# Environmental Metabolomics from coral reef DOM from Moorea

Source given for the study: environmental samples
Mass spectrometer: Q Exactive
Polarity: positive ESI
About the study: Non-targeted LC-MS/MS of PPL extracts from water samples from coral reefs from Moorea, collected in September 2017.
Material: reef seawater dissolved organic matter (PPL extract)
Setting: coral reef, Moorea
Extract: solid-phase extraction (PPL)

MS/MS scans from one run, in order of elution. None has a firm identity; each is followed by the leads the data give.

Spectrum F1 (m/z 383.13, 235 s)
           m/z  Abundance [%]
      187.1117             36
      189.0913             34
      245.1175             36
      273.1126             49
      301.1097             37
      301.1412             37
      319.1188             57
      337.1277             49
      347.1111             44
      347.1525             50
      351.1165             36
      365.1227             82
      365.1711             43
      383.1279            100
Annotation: Probably not a sample metabolite as such: calcium adduct ion, CaC18H28O4Cl+.

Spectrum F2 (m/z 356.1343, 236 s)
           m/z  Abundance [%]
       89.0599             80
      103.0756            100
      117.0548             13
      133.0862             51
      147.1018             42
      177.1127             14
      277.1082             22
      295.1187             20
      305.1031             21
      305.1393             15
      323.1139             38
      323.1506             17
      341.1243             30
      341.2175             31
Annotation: Small ions: 147.1018 C7H15O3+, 133.0862 C6H13O3+, 117.0548 C5H9O3+, 103.0756 C5H11O2+, 89.0599 C4H9O2+. Often a marker: 133.0862 (polyethylene glycol unit), 89.0599 (polyethylene glycol unit); isomers are possible.

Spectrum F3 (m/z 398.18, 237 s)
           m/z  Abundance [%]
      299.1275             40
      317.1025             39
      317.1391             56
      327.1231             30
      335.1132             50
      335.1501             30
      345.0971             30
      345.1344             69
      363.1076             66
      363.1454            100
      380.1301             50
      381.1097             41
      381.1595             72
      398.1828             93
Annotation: No confident match or formula.

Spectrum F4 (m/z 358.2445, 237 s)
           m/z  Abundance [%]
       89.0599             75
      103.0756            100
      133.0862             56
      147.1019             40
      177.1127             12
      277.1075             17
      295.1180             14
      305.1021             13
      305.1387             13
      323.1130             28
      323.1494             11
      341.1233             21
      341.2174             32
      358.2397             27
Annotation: Small ions: 147.1019 C7H15O3+, 133.0862 C6H13O3+, 103.0756 C5H11O2+, 89.0599 C4H9O2+. Often a marker: 133.0862 (polyethylene glycol unit), 89.0599 (polyethylene glycol unit); isomers are possible.

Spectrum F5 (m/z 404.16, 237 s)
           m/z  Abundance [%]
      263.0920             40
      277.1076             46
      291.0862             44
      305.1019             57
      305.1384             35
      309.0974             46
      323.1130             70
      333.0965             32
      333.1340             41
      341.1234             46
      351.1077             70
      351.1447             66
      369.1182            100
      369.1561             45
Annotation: Reads as metal adduct ion.

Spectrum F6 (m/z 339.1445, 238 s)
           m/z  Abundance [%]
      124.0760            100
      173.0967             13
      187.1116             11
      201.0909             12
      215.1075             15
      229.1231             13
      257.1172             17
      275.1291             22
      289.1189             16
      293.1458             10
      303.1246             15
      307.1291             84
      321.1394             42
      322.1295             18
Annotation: Small ions: 124.0760 C7H10NO+.

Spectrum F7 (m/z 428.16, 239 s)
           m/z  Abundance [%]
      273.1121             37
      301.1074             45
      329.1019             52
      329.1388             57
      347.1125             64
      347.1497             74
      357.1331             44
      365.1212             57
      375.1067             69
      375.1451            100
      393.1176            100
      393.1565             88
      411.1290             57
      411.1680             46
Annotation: Reads as metal adduct ion.

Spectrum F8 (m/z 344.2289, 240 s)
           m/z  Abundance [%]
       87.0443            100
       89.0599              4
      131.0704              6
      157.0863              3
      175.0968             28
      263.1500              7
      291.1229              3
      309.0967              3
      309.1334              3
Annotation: Small ions: 131.0704 C6H11O3+, 87.0443 C4H7O2+.

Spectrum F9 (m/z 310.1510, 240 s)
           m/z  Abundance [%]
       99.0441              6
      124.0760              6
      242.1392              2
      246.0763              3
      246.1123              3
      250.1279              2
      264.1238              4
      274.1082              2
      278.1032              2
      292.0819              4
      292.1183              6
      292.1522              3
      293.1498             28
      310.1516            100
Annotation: Small ions: 124.0760 C7H10NO+, 99.0441 C5H7O2+.

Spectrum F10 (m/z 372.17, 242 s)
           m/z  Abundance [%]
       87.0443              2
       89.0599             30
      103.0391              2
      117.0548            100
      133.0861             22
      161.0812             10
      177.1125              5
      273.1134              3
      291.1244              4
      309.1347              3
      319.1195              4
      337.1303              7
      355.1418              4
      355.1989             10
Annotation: Small ions: 161.0812 C7H13O4+, 133.0861 C6H13O3+, 117.0548 C5H9O3+, 89.0599 C4H9O2+. Often a marker: 133.0861 (polyethylene glycol unit), 89.0599 (polyethylene glycol unit); isomers are possible.

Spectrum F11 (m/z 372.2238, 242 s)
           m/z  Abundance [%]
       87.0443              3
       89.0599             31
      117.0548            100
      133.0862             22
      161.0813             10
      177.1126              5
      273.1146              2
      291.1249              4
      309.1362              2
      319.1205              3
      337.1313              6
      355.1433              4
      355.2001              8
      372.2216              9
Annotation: Small ions: 133.0862 C6H13O3+, 117.0548 C5H9O3+, 89.0599 C4H9O2+. Often a marker: 133.0862 (polyethylene glycol unit), 89.0599 (polyethylene glycol unit); isomers are possible.

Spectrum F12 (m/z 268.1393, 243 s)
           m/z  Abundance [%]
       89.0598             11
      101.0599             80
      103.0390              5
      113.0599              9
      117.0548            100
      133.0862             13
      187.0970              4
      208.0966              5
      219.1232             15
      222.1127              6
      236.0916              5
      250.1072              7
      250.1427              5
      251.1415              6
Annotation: Small ions: 133.0862 C6H13O3+, 117.0548 C5H9O3+, 103.0390 C4H7O3+, 101.0599 C5H9O2+, 89.0598 C4H9O2+.

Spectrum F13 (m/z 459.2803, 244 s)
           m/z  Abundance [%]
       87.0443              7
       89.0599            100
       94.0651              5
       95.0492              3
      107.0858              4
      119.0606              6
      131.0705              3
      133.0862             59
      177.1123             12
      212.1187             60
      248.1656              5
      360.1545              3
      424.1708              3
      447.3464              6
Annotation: Small ions: 133.0862 C6H13O3+, 119.0606 C7H7N2+, 94.0651 C6H8N+, 89.0599 C4H9O2+, 87.0443 C4H7O2+. Often a marker: 133.0862 (polyethylene glycol unit), 89.0599 (polyethylene glycol unit); isomers are possible.

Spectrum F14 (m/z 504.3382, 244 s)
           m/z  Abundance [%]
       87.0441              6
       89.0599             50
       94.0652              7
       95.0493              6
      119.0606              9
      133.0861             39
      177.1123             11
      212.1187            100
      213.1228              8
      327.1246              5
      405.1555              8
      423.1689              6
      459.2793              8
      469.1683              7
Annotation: Small ions: 133.0861 C6H13O3+, 119.0606 C7H7N2+, 95.0493 C6H7O+, 94.0652 C6H8N+, 89.0599 C4H9O2+, 87.0441 C4H7O2+. Often a marker: 133.0861 (polyethylene glycol unit), 89.0599 (polyethylene glycol unit); isomers are possible.

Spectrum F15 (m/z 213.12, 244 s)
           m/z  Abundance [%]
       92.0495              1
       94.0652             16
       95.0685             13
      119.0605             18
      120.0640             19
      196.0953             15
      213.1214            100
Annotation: Unknown.

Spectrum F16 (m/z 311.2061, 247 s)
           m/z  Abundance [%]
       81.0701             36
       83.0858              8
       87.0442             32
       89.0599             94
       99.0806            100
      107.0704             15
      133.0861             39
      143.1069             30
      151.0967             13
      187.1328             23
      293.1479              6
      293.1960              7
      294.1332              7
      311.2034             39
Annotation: Small ions: 143.1069 C8H15O2+, 133.0861 C6H13O3+, 107.0704 C4H11O3+, 99.0806 C6H11O+, 89.0599 C4H9O2+, 87.0442 C4H7O2+, 83.0858 C6H11+, 81.0701 C6H9+. Often a marker: 133.0861 (polyethylene glycol unit), 89.0599 (polyethylene glycol unit); isomers are possible.

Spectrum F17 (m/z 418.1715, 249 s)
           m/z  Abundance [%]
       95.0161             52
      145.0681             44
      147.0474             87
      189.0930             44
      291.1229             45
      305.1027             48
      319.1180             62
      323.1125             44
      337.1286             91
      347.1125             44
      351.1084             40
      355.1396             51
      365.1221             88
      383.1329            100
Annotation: No confident match or formula.

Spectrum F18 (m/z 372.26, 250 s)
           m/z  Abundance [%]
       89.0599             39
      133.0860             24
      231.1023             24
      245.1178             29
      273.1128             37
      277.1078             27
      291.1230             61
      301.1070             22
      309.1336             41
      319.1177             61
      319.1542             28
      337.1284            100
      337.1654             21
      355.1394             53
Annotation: Small ions: 133.0860 C6H13O3+, 89.0599 C4H9O2+. Often a marker: 133.0860 (polyethylene glycol unit), 89.0599 (polyethylene glycol unit); isomers are possible.

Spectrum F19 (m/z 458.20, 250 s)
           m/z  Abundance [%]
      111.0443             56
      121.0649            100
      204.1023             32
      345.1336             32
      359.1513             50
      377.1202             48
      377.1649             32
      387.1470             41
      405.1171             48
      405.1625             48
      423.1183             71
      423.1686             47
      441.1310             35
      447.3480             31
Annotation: Small ions: 121.0649 C8H9O+, 111.0443 C6H7O2+.

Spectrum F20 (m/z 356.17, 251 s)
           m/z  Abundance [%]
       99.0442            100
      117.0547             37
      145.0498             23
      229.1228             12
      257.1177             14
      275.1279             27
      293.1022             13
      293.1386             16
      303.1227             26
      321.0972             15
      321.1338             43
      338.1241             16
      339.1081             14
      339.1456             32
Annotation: Small ions: 117.0547 C5H9O3+, 99.0442 C5H7O2+.

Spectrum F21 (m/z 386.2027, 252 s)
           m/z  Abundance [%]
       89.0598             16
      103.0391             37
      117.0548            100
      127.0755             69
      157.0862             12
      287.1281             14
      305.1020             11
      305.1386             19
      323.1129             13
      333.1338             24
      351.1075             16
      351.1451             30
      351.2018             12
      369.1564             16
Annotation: Small ions: 157.0862 C8H13O3+, 127.0755 C7H11O2+, 117.0548 C5H9O3+, 103.0391 C4H7O3+, 89.0598 C4H9O2+. Often a marker: 89.0598 (polyethylene glycol unit); isomers are possible.

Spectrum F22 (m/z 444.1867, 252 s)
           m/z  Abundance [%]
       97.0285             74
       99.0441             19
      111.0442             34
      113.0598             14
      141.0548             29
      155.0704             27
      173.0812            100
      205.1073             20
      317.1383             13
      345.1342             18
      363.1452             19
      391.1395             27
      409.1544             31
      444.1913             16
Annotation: Small ions: 155.0704 C8H11O3+, 141.0548 C7H9O3+, 113.0598 C6H9O2+, 111.0442 C6H7O2+, 99.0441 C5H7O2+, 97.0285 C5H5O2+.

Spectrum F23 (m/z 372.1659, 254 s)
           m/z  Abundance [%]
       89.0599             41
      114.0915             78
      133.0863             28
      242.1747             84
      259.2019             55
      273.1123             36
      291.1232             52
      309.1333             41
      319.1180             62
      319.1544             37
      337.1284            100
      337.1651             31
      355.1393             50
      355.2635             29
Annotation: Small ions: 133.0863 C6H13O3+, 114.0915 C6H12NO+, 89.0599 C4H9O2+. Often a marker: 133.0863 (polyethylene glycol unit), 89.0599 (polyethylene glycol unit); isomers are possible.

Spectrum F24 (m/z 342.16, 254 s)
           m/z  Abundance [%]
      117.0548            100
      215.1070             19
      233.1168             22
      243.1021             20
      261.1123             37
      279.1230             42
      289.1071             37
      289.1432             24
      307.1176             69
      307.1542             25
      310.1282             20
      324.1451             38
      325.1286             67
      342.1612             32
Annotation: Probably not a sample metabolite as such: calcium adduct ion, CaC15H28NO5+.

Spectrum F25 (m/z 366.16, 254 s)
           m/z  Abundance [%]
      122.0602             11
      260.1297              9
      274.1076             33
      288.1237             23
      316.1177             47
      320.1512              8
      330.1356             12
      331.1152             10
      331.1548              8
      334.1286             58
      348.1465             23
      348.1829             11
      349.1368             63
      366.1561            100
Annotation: Small ions: 122.0602 C7H8NO+.

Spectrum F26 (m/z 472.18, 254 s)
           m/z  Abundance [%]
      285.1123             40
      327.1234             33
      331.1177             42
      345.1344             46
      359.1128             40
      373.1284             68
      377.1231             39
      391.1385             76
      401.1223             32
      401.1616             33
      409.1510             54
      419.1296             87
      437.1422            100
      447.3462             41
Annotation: Unknown.

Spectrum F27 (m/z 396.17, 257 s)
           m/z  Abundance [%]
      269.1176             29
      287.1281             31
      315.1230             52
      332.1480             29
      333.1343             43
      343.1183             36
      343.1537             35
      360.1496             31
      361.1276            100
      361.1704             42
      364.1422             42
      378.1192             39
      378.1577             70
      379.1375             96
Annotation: Reads as metal adduct ion.

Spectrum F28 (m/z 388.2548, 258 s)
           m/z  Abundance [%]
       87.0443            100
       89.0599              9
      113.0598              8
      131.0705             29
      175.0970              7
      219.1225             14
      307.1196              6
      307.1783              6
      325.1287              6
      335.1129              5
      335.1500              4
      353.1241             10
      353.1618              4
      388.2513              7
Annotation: Small ions: 131.0705 C6H11O3+, 113.0598 C6H9O2+, 89.0599 C4H9O2+, 87.0443 C4H7O2+.

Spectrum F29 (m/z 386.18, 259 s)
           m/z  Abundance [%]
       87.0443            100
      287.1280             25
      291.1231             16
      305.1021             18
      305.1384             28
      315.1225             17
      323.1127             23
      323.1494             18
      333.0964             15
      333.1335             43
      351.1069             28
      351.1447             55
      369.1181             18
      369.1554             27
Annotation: Small ions: 87.0443 C4H7O2+.
